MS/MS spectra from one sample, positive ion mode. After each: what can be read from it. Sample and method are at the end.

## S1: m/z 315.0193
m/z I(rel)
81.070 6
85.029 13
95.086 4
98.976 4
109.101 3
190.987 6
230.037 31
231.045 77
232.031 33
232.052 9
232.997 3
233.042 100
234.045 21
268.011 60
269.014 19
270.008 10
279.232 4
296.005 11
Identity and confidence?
Fragments with one fitting formula: 85.029 C4H5O2+, 81.070 C6H9+. No formula scored well. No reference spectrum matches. It comes off at 256 s.

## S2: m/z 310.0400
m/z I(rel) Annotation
214.042 24 C13H9ClN+ loss of C2H5ClO2
215.050 100 C13H10ClN+•
216.053 6
250.019 46 C13H10Cl2N+ loss of C2H4O2
251.022 3
278.013 13 C14H10Cl2NO+ loss of CH4O
310.039 2 C15H14Cl2NO2+ (precursor)
Identity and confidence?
[M+H]+ of C15H13Cl2NO2; best candidate, uncertain: methyl 2-[2-(2,6-dichloroanilino)phenyl]acetate, COC(=O)Cc1ccccc1Nc1c(Cl)cccc1Cl. Likely class: Benzene and substituted derivatives. Confidence 0.66. It comes off at 317 s.
Candidates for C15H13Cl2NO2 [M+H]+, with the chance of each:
methyl 2-[2-(2,6-dichloroanilino)phenyl]acetate, COC(=O)Cc1ccccc1Nc1c(Cl)cccc1Cl 0.66
none of these 0.34

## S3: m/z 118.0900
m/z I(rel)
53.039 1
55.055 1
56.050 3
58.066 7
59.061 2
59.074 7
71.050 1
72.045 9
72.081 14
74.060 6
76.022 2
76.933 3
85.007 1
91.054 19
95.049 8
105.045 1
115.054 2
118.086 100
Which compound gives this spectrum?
No formula scored well. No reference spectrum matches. It comes off at 540 s.

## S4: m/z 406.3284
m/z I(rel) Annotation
60.047 6
90.977 6
122.155 7
157.065 7
211.857 7
224.029 12
360.324 93 C22H43NNaO+ loss of CH2O2
406.330 100 C23H45NNaO3+ (precursor)
Which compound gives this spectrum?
Ion formula probably C23H45NNaO3+. A better scan would help confirm this. Confidence 0.78. It comes off at 361 s.

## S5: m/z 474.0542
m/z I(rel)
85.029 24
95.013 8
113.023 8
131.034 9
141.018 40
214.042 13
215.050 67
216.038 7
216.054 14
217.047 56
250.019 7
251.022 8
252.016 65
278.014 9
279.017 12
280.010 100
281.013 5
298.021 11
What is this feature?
Mass differences fit C6H8O6 to 298.021. Fragments with one fitting formula: 113.023 C5H5O3+, 95.013 C5H3O2+, 85.029 C4H5O2+. No formula scored well. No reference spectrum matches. It comes off at 249 s.

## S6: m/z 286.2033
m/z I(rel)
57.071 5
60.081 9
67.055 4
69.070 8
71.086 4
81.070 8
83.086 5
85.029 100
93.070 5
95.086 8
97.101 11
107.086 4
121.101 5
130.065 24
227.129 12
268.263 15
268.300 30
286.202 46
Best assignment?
Fragments with one fitting formula: 97.101 C7H13+, 95.086 C7H11+, 85.029 C4H5O2+, 81.070 C6H9+, 69.070 C5H9+, 60.081 C3H10N+. Commonly read as 85.029 (the acylcarnitine marker), though other structures fit. No formula scored well. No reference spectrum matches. It comes off at 288 s.

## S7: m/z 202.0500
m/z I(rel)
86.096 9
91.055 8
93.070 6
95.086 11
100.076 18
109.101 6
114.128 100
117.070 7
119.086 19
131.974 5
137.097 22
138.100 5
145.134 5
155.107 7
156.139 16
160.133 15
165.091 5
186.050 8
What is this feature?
Fragments with one fitting formula: 91.055 C7H7+. No formula scored well. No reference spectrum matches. It comes off at 270 s.

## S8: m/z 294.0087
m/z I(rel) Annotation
81.070 1
95.085 1
98.975 1
108.081 1
116.986 1
132.044 1
137.060 1
168.102 4
190.987 3
197.081 3
224.071 2
230.037 58 C13H9ClNO+ loss of CHClO
231.045 100 C13H10ClNO+•
232.048 5
259.039 1
266.014 18 C13H10Cl2NO+ loss of CO
267.017 1
294.008 16 C14H10Cl2NO2+ (precursor)
Identity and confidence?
Likely formula C14H9Cl2NO2 ([M+H]+, ion C14H10Cl2NO2+). Confidence 0.70. It comes off at 252 s.
Candidates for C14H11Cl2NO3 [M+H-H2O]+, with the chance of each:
4`-Hydroxy Diclofenac, O=C(O)Cc1ccccc1Nc1c(Cl)cc(O)cc1Cl 0.18
3'-hydroxydiclofenac, O=C(O)Cc1ccccc1Nc1c(Cl)ccc(O)c1Cl 0.06
5-Hydroxy Diclofenac, O=C(O)Cc1cc(O)ccc1Nc1c(Cl)cccc1Cl 0.05
none of these 0.71

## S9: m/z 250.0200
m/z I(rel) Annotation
79.055 21 C6H7+ loss of C7H3Cl2N
81.070 64
84.045 10
87.019 10
91.054 7 C7H7+ loss of C6H3Cl2N
102.055 3
127.050 6
130.025 7
130.050 5
139.003 5
157.050 15
170.056 9
207.102 3
209.116 16
214.042 80 C13H9ClN+ loss of HCl
215.050 100 C13H10ClN+•
216.054 6
250.019 16 C13H10Cl2N+ (precursor)
Best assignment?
Likely formula C13H9Cl2N ([M+H]+, ion C13H10Cl2N+). Confidence 0.71. It comes off at 319 s.

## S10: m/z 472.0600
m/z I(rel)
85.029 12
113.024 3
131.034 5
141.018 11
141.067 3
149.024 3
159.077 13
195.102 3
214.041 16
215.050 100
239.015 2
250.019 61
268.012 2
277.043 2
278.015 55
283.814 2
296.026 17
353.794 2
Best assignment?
Mass differences fit C6H8O6 to 296.026. Fragments with one fitting formula: 85.029 C4H5O2+. No formula scored well. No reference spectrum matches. It comes off at 274 s.

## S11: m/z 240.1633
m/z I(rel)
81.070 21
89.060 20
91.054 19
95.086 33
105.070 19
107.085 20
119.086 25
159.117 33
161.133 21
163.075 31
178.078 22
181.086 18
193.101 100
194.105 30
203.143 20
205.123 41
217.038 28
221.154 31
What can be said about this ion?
No formula scored well. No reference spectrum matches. It comes off at 504 s.

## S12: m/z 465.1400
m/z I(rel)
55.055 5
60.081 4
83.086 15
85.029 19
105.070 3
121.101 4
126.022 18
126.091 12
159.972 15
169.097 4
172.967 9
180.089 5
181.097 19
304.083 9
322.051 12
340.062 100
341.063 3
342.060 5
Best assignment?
Fragments with one fitting formula: 85.029 C4H5O2+, 83.086 C6H11+, 55.055 C4H7+. Commonly read as 85.029 (the acylcarnitine marker), though other structures fit. No formula scored well. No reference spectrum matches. It comes off at 301 s.

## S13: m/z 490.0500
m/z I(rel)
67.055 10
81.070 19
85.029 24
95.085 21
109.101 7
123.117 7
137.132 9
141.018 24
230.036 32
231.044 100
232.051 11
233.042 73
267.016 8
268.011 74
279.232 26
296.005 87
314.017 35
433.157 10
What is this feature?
Mass differences fit C6H8O6 to 314.017. Fragments with one fitting formula: 137.132 C10H17+, 123.117 C9H15+, 109.101 C8H13+, 95.085 C7H11+, 85.029 C4H5O2+, 81.070 C6H9+, 67.055 C5H7+. No formula scored well. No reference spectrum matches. It comes off at 272 s.

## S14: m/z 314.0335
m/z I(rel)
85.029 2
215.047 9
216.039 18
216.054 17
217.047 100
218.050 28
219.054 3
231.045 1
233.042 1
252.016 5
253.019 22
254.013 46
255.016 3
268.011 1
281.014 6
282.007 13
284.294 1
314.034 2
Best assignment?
Mass differences fit CH4O to 282.007, C2H4O2 to 254.013. No formula scored well. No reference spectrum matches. It comes off at 317 s.

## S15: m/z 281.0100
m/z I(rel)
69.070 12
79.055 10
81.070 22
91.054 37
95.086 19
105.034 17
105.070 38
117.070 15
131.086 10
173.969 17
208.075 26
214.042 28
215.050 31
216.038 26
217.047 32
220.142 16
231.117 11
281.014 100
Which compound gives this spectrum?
Fragments with one fitting formula: 91.054 C7H7+, 79.055 C6H7+, 69.070 C5H9+. Commonly read as 91.054 (benzyl or tropylium), though other structures fit. No formula scored well. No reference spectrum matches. It comes off at 286 s.

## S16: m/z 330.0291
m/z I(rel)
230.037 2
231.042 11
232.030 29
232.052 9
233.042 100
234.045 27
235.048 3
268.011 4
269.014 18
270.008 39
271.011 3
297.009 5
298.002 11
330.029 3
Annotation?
Mass differences fit CH4O to 298.002, C2H4O2 to 270.008. No formula scored well. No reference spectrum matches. It comes off at 293 s.

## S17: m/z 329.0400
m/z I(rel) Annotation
85.029 3
98.985 1
135.117 1
230.037 28
231.045 83
232.034 29
232.051 10
233.042 100 C16H9S+ loss of C2H5ClO2
234.045 19
246.032 2
247.039 3
268.011 80 C16H9ClS+•
268.263 2
269.014 21
270.008 9
296.005 22 C17H9ClOS+•
297.009 5
298.003 3
Best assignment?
Ion formula probably C18H14ClO2S+. Confidence 0.74. It comes off at 295 s.
Candidates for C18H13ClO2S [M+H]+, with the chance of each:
methyl 4-[5-(4-chlorophenyl)thiophen-2-yl]benzoate, COC(=O)c1ccc(-c2ccc(-c3ccc(Cl)cc3)s2)cc1 0.29
methyl 4-(4-chlorophenyl)sulfanylnaphthalene-1-carboxylate, COC(=O)c1ccc(Sc2ccc(Cl)cc2)c2ccccc12 0.11
none of these 0.60

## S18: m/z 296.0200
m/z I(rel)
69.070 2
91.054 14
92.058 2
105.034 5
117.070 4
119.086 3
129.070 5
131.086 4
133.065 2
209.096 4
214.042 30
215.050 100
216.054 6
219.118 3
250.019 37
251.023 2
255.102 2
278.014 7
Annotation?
Fragments with one fitting formula: 91.054 C7H7+. No formula scored well. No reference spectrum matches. It comes off at 300 s.

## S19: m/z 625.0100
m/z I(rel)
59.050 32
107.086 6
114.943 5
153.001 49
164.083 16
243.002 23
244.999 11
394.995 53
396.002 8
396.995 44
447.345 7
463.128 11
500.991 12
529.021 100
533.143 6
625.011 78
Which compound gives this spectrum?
Fragments with one fitting formula: 107.086 C8H11+, 59.050 C3H7O+. No formula scored well. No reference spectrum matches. It comes off at 298 s.

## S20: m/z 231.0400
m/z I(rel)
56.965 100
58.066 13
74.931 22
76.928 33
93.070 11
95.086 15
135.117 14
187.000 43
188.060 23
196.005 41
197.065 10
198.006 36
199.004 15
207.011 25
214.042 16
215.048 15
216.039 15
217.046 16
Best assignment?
Fragments with one fitting formula: 93.070 C7H9+. No formula scored well. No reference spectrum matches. It comes off at 293 s.

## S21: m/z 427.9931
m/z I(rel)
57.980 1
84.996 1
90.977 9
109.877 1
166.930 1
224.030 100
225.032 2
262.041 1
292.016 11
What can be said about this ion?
No formula scored well. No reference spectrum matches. It comes off at 385 s.

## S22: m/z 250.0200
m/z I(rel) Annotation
56.965 5
79.055 13 C6H7+ loss of C7H3Cl2N
81.070 36
84.045 4
87.019 4
91.054 3
105.034 4
127.051 4
129.070 6 C10H9+ loss of C3HCl2N
130.025 4
157.050 5
170.056 6
197.008 5
198.007 3
214.042 86 C13H9ClN+ loss of HCl
215.050 100 C13H10ClN+•
216.054 6
250.019 12 C13H10Cl2N+ (precursor)
What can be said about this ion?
Likely formula C13H9Cl2N ([M+H]+, ion C13H10Cl2N+). Confidence 0.71. It comes off at 294 s.

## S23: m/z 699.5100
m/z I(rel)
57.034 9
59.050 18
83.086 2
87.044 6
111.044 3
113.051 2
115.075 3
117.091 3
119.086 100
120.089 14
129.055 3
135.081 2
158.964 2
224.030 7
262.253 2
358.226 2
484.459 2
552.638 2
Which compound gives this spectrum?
Fragments with one fitting formula: 119.086 C9H11+, 87.044 C4H7O2+, 59.050 C3H7O+, 57.034 C3H5O+. No formula scored well. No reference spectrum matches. It comes off at 379 s.

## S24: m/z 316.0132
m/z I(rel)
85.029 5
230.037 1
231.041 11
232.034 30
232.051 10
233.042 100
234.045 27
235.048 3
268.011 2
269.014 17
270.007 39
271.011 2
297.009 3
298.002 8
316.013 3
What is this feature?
Mass differences fit CH2O2 to 270.007. Fragments with one fitting formula: 85.029 C4H5O2+. No formula scored well. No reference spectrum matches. It comes off at 251 s.

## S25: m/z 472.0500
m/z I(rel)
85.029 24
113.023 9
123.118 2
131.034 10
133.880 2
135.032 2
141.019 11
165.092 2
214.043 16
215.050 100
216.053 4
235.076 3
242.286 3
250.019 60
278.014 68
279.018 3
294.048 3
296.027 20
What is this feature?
Fragments with one fitting formula: 141.019 C6H5O4+, 113.023 C5H5O3+, 85.029 C4H5O2+. No formula scored well. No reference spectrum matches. It comes off at 304 s.

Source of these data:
Source: Homo sapiens
Mass spectrometer: Q Exactive
Extract: methanol
Method: C18 positive ESI, Q Exactive
Material: urine
Clinical group: healthy
Title: Amerindians UrbanizationGradient
